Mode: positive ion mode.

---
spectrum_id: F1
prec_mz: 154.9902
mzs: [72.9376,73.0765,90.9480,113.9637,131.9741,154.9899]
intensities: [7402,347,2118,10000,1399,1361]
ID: Likely inorganic or metal-containing ion. tR 30.4 min.

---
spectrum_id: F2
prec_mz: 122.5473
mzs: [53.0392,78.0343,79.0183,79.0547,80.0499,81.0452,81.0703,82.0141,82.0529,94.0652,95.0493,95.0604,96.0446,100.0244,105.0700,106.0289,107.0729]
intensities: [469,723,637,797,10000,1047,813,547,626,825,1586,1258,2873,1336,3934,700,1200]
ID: No annotation. tR 30.4 min.

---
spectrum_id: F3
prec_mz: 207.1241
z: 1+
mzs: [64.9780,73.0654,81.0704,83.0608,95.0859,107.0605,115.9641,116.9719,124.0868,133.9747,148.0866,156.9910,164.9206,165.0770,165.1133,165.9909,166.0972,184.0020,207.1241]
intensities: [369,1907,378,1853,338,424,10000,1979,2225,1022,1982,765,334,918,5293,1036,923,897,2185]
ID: Ion formula C10H15N4O+; adduct and structure open. tR 30.5 min.

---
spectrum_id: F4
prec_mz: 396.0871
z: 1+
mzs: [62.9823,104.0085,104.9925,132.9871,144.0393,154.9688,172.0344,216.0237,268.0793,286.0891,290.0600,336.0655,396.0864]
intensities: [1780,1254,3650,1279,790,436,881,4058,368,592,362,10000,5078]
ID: Precursor loses C2H4O2 to 336.0655, C6H12O6 to 216.0237. tR 30.5 min.

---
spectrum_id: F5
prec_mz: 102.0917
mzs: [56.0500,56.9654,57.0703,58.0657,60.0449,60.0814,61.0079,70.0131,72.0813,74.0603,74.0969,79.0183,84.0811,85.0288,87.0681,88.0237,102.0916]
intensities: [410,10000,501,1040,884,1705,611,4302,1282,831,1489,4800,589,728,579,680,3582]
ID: Precursor loses CO to 74.0969, CH2O to 72.0813, C2H2O to 60.0814. By mass alone: 84.0811 C5H10N+, 74.0969 C4H12N+, 74.0603 C3H8NO+, 57.0703 C4H9+. tR 30.5 min.

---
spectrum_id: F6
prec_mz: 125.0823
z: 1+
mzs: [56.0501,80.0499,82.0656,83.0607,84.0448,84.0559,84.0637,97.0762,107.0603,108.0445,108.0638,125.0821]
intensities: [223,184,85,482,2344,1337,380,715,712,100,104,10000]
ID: By mass alone: 97.0762 C5H9N2+, 84.0559 C3H6N3+, 84.0448 C4H6NO+, 83.0607 C4H7N2+, 80.0499 C5H6N+. tR 30.5 min.

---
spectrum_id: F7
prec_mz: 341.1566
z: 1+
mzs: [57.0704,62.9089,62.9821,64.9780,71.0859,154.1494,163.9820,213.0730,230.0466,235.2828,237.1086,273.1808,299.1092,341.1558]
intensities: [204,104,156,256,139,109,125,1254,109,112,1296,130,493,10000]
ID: Likely formula C15H26O7 ([M+Na]+, ion C15H26NaO7+). tR 30.5 min.
Candidates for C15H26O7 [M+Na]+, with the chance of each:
CC(O)CC(=O)OC(C)CC(=O)OC(C)CC(=O)OC(C)C (in silico), p=8%
tripropyl 2-hydroxypropane-1,2,3-tricarboxylate, CCCOC(=O)CC(O)(CC(=O)OCCC)C(=O)OCCC, p=3%
not listed, p=89%
Annotated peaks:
341.1558 = C15H26NaO7+ precursor
299.1092 = C12H20NaO7+ (C3H6 lost)
213.0730 = C8H14NaO5+
71.0859 = C5H11+
57.0704 = C4H9+

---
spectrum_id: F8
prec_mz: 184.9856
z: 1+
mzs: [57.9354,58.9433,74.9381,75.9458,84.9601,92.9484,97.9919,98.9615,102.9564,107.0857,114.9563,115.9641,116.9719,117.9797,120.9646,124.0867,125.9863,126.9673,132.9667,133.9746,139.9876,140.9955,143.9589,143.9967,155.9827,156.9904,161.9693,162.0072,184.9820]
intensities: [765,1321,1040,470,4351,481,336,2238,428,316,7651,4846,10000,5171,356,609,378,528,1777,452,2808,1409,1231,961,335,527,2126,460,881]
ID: Likely inorganic or metal-containing ion. tR 30.5 min.

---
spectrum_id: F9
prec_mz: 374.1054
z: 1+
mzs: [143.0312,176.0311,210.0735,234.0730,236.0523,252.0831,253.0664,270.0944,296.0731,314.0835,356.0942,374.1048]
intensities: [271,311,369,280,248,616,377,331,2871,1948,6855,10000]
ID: Likely formula C13H21NO10 ([M+Na]+, ion C13H21NNaO10+). tR 30.5 min.

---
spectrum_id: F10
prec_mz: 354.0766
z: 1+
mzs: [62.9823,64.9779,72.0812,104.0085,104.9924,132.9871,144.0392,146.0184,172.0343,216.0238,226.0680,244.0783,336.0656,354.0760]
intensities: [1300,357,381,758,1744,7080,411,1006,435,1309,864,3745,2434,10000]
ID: Precursor loses H2O to 336.0656. By mass alone: 72.0812 C4H10N+. tR 30.5 min.

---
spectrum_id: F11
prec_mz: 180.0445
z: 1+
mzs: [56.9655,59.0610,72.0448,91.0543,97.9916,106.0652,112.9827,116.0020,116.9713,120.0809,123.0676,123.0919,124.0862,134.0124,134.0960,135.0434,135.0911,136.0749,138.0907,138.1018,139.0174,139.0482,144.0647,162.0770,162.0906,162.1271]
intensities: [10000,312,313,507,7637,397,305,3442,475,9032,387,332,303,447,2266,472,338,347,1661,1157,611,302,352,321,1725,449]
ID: Probably not a sample metabolite as such: calcium adduct ion, CaC6H10N3O+. tR 30.6 min.

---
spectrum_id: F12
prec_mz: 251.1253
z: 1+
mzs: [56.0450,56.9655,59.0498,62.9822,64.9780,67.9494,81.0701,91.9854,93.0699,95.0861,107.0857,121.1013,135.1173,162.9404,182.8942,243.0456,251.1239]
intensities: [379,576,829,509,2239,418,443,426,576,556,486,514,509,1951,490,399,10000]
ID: By mass alone: 121.1013 C9H13+, 107.0857 C8H11+, 93.0699 C7H9+, 81.0701 C6H9+. tR 30.6 min.

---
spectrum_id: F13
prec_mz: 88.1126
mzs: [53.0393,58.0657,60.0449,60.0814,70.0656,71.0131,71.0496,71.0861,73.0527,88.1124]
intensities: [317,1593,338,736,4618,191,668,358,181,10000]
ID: Likely formula C5H13N ([M+H]+, ion C5H14N+). tR 30.6 min.

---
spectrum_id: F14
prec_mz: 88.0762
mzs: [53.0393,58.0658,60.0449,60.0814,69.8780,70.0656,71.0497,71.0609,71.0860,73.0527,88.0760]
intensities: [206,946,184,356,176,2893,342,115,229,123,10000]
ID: Likely formula C4H9NO ([M+H]+, ion C4H10NO+). tR 30.7 min.
Candidates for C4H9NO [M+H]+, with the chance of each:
2-methylazetidin-2-ol, CC1(O)CCN1, p=7%
3-aminobut-3-en-2-ol, C=C(N)C(C)O, p=5%
1-imino-2-methylpropan-2-ol, CC(C)(O)C=N, p=3%
not listed, p=85%
Annotated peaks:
88.0760 = C4H10NO+ precursor
71.0497 = C4H7O+ (NH3 lost)
70.0656 = C4H8N+ (H2O lost)
60.0814 = C3H10N+ (CO lost)
60.0449 = C2H6NO+ (C2H4 lost)
58.0658 = C3H8N+ (CH2O lost)
53.0393 = C4H5+ (H2O + NH3 lost)

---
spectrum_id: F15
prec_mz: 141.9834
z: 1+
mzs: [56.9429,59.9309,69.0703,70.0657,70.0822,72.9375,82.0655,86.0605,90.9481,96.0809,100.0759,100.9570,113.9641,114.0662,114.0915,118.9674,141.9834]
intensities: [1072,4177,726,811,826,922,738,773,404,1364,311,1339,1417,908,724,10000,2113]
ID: Likely inorganic or metal-containing ion. This scan alone may not settle the call. tR 30.7 min.

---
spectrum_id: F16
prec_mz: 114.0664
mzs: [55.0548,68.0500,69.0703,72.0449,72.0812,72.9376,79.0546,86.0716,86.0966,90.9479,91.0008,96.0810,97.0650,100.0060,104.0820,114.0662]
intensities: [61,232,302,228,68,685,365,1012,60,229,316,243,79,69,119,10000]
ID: [M+H]+ of C4H7N3O; a weak lead is Creatinine, CN1CC(=O)NC1=N or something close to it. tR 30.7 min.

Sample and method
Instrument: Q Exactive Plus
Sample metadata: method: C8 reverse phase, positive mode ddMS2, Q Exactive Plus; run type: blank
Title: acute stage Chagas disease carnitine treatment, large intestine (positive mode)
